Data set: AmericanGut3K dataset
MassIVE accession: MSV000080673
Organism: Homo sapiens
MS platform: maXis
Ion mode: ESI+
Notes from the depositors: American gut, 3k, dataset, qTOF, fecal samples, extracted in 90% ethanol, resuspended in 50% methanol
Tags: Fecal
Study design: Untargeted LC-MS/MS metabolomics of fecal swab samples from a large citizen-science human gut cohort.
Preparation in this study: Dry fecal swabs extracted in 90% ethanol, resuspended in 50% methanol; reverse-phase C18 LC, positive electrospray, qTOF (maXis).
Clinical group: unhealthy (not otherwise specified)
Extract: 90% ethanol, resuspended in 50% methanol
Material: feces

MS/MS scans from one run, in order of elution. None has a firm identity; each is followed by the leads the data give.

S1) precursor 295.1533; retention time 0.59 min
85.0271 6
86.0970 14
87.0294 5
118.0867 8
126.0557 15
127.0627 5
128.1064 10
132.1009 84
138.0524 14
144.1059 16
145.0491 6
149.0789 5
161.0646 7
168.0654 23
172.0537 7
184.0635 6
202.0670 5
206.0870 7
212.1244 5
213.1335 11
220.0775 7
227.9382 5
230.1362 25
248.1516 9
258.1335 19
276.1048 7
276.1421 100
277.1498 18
Low-mass fragments fit 118.0867 C5H12NO2+, 86.0970 C5H12N+. No confident formula. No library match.

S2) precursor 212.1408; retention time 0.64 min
83.0873 6
89.0626 6
100.0961 6
113.9637 5
125.0694 10 C6H9N2O+ (C4H9NO lost)
125.9875 5
128.0323 5
140.0664 9
151.0212 6
151.0940 6
162.0064 6
167.0081 6
167.1203 23
174.9885 5
178.1056 9
182.0880 8
191.0363 6
191.1188 9
195.0766 29
195.1125 100 C10H15N2O2+ (NH3 lost)
196.1168 14
212.1380 57 C10H18N3O2+ precursor
Ion formula probably C10H18N3O2+. A better scan would help confirm this. Estimated probability 0.88.
Ranked candidates for C10H17N3O2 [M+H]+: NCCCC1NC(=O)C2CCCN2C1=O, p=0.23 | none of these, p=0.77

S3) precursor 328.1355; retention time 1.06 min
81.0667 9
120.0765 23
129.0989 9
130.0967 11
132.0854 13
147.0883 11
151.1486 10 C11H19+
162.0925 11
166.0886 16
168.0919 13
182.0781 9
184.0767 9
197.0872 10
198.9952 10
219.0274 14
245.0984 21
254.1088 11
264.1220 14 C14H18NO4+ (CH2O2 + H2O lost)
265.1042 10 C14H17O5+ (CH5NO2 lost)
286.0302 10
286.1295 9 C13H20NO6+ (C2H2O lost)
292.1093 37
293.1211 10
307.1255 10
310.1292 100 C15H20NO6+ (H2O lost)
311.1257 19
317.6674 9
326.1639 10
[M+H]+ of C15H21NO7; a weak lead is O=CC(NC(Cc1ccccc1)C(=O)O)C(O)C(O)C(O)CO or something close to it. A better scan would help confirm this. Estimated probability 0.64.
Ranked candidates for C15H21NO7 [M+H]+: O=CC(NC(Cc1ccccc1)C(=O)O)C(O)C(O)C(O)CO, p=0.23 | none of these, p=0.77
